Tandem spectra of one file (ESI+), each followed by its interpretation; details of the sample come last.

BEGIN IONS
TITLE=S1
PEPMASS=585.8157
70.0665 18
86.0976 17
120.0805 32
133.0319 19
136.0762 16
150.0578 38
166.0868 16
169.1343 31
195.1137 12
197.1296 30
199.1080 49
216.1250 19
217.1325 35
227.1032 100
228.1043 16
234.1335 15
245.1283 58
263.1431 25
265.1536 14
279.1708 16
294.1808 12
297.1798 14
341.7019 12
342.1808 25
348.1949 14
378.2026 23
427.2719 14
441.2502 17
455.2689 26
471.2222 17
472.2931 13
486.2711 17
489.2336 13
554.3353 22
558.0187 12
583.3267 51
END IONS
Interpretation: Small ions: 166.0868 C9H12NO2+, 136.0762 C8H10NO+, 120.0805 C8H10N+. Eluted at 4.7 min.

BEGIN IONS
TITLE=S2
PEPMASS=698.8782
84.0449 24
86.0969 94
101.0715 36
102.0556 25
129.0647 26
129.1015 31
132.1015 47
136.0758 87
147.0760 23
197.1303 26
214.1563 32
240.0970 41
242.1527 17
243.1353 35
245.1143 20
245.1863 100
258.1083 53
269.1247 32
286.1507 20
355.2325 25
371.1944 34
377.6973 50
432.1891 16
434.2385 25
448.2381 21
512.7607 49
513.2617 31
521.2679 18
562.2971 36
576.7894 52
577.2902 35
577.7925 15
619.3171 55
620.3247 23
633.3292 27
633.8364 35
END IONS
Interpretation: Small ions: 147.0760 C5H11N2O3+, 136.0758 C8H10NO+, 129.0647 C5H9N2O2+, 102.0556 C4H8NO2+, 101.0715 C4H9N2O+, 86.0969 C5H12N+, 84.0449 C4H6NO+. Eluted at 4.7 min.

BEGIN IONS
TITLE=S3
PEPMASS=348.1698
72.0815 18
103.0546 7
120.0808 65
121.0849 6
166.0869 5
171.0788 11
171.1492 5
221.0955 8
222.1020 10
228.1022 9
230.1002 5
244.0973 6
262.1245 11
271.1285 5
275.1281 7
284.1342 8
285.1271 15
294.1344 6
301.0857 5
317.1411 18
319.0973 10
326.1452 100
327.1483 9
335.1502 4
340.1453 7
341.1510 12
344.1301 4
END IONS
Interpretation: Small ions: 171.1492 C9H19N2O+, 120.0808 C8H10N+, 103.0546 C8H7+, 72.0815 C4H10N+. Eluted at 4.7 min.

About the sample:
Source given for the study: food fermentation metagenome
Acquired on: maXis
Preparation in this study: Standard ethanol extraction; C18 reversed-phase UHPLC on a Bruker maXis Impact, positive polarity LC-MS/MS.
This injection: material: feta cheese; food category: Cheese_blend_of_milks_semi_hard_or_soft; extract: ethanol; method: C18 RP-UHPLC, positive, maXis Impact
Data set: GFOP - Food - Plate7 cheese
Tags: Global FoodOmics Food cheese untargeted
